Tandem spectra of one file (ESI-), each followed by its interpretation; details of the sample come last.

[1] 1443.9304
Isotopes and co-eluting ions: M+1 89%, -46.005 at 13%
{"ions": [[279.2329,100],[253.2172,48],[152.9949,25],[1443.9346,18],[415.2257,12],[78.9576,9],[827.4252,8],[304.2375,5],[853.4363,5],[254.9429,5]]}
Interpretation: Ion formula probably C79H138NaO17P2-. This ion alone may not settle the call. Retention 8.1 min. CE 30.
Fragment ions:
- 253.2172 = C16H29O2-
- 254.9429 = C3H6NaO8P2-
- 279.2329 = C18H31O2-
- 1443.9346 = C79H138NaO17P2- (precursor)

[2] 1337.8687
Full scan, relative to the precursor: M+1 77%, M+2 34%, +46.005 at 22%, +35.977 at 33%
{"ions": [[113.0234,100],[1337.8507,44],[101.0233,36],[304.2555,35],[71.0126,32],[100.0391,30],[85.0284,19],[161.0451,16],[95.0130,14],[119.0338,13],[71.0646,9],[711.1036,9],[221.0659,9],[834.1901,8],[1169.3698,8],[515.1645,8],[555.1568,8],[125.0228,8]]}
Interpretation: Ion formula probably C68H125N2O23-. Retention 6.9 min. CE 30.

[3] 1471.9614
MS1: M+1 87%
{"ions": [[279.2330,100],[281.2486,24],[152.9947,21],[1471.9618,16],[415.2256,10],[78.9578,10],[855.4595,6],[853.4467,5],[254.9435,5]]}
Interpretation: Ion formula probably C81H142NaO17P2-. This ion alone may not settle the call. Retention 8.5 min. CE 30.
Fragment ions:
- 254.9435 = C3H6NaO8P2-
- 279.2330 = C18H31O2-
- 1471.9618 = C81H142NaO17P2- (precursor)

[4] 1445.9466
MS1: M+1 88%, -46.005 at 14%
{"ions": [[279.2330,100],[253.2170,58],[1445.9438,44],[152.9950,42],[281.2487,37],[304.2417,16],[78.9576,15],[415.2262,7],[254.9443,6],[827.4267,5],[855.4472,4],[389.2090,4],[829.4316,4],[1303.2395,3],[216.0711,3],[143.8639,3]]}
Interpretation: Ion formula probably C79H140NaO17P2-. Class: Glycerophospholipids. This ion alone may not settle the call. Retention 8.4 min. CE 30.
Fragment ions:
- 253.2170 = C16H29O2-
- 254.9443 = C3H6NaO8P2-
- 279.2330 = C18H31O2-
- 304.2417 = C20H32O2-•
- 1445.9438 = C79H140NaO17P2- (precursor)

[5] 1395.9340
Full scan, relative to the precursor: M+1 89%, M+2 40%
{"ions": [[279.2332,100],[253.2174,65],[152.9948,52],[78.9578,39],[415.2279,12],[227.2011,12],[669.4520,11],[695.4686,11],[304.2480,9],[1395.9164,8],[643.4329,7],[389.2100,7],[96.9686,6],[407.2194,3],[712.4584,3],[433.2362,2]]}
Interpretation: Ion formula probably C77H137O17P2-. Retention 8.1 min. CE 30.
Fragment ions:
- 96.9686 = H2O4P-
- 152.9948 = C3H6O5P-
- 227.2011 = C14H27O2-
- 253.2174 = C16H29O2-
- 279.2332 = C18H31O2-
- 389.2100 = C19H34O6P-
- 415.2279 = C28H31O3-

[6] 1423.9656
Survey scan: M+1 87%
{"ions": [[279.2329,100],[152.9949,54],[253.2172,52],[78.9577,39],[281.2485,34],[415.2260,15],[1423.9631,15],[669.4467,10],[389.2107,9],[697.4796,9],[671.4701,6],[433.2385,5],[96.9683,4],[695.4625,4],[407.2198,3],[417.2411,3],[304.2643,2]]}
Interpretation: Likely formula C79H142O17P2 ([M-H]-, ion C79H141O17P2-). Retention 8.4 min. CE 30.
Fragment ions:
- 152.9949 = C3H6O5P-
- 253.2172 = C16H29O2-
- 279.2329 = C18H31O2-
- 433.2385 = C28H33O4-
- 1423.9631 = C79H141O17P2- (precursor)

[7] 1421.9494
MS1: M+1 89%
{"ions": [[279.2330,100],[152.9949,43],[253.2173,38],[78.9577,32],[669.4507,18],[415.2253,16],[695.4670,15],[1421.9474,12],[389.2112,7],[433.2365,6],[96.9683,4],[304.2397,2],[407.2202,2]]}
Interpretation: Likely formula C79H140O17P2 ([M-H]-, ion C79H139O17P2-). Retention 8.1 min. CE 30.
Fragment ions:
- 152.9949 = C3H6O5P-
- 253.2173 = C16H29O2-
- 279.2330 = C18H31O2-
- 415.2253 = C21H36O6P-
- 1421.9474 = C79H139O17P2- (precursor)

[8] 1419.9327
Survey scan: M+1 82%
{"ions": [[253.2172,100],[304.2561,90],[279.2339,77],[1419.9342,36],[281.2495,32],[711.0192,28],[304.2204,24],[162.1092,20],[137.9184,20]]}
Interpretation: Ion formula probably C79H137O17P2-. This scan alone may not settle the call. Retention 8.4 min. CE 30.
Fragment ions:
- 253.2172 = C16H29O2-
- 279.2339 = C18H31O2-
- 304.2204 = C23H28-•
- 1419.9342 = C79H137O17P2- (precursor)

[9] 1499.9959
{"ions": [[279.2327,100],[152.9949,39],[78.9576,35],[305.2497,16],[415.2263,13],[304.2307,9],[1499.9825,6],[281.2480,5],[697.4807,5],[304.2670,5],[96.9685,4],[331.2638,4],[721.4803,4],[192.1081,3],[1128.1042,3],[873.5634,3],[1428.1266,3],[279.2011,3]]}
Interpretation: Tentatively the lipid CL 76:10 (C85H146O17P2, [M-H]-). This scan alone may not settle the call. Retention 8.4 min. CE 30.
Fragment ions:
- 152.9949 = C3H6O5P-
- 279.2327 = C18H31O2-
- 305.2497 = C20H33O2-
- 1499.9825 = C85H145O17P2- (precursor)

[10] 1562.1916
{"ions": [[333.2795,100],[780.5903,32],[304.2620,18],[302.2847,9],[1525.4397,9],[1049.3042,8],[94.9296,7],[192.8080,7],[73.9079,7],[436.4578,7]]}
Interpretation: Ion formula probably C90H167N2O14P2-. This ion alone may not settle the call. Retention 6.8 min. CE 30.
Fragment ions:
- 302.2847 = C21H36N-
- 333.2795 = C22H37O2-

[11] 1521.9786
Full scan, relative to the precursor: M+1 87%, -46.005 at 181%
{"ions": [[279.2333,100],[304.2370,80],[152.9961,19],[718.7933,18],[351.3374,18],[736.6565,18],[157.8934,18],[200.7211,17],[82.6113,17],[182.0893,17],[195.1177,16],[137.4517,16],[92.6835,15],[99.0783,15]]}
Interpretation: Ion formula probably C85H144NaO17P2-. This ion alone may not settle the call. Retention 8.4 min. CE 30.
Fragment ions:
- 195.1177 = C15H15-
- 279.2333 = C18H31O2-

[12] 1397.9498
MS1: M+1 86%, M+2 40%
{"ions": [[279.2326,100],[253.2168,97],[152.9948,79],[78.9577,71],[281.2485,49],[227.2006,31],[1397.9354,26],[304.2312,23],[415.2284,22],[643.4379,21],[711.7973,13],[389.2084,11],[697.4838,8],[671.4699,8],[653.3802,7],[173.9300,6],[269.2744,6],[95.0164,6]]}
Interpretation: Tentatively the lipid CL 68:5 (C77H140O17P2, [M-H]-). Retention 8.4 min. CE 30.
Fragment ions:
- 152.9948 = C3H6O5P-
- 227.2006 = C14H27O2-
- 253.2168 = C16H29O2-
- 279.2326 = C18H31O2-
- 389.2084 = C19H34O6P-
- 415.2284 = C28H31O3-
- 1397.9354 = C77H139O17P2- (precursor)

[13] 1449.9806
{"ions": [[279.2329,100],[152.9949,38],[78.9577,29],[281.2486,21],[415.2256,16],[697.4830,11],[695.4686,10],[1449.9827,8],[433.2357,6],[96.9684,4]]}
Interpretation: Ion formula probably C81H143O17P2-. This scan alone may not settle the call. Retention 8.5 min. CE 30.
Fragment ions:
- 152.9949 = C3H6O5P-
- 279.2329 = C18H31O2-
- 415.2256 = C21H36O6P-
- 433.2357 = C21H38O7P-
- 1449.9827 = C81H143O17P2- (precursor)

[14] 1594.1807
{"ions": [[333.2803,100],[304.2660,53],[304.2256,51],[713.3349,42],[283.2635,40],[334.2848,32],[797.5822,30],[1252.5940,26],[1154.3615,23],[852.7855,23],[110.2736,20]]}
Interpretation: Tentatively the lipid PE 40:3 (C45H84NO8P, [2M-H]-). This ion alone may not settle the call. Retention 6.5 min. CE 30.
Fragment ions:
- 283.2635 = C18H35O2-
- 304.2660 = C20H34NO-
- 333.2803 = C22H37O2-

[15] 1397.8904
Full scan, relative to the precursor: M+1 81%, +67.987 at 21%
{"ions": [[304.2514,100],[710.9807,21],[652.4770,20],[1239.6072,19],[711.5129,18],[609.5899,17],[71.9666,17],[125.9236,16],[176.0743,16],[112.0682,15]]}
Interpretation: Ion formula probably C70H129N2O25-. This ion alone may not settle the call. Some main peaks are unassigned, so the spectrum may be mixed. Retention 6.8 min. CE 30.

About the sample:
Source: Homo sapiens
MS platform: Thermo Q Exactive HF hybrid Orbitrap
Study design: Human iPSC-derived cardiomyocytes with HADHA mutation or knockout were compared with wild type after fatty acid supplementation. Untargeted lipidomics was used to study fatty acid oxidation defects and cardiolipin remodeling.
Preparation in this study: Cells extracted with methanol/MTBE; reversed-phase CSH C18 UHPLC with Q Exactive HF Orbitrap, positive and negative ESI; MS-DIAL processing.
Method: reversed phase C18, negative mode
Material: iPSC-derived cardiomyocytes
Time: 6 days
Mass range: highmz
Genotype: HADHA mutant
Treatment: fatty acid supplementation
Data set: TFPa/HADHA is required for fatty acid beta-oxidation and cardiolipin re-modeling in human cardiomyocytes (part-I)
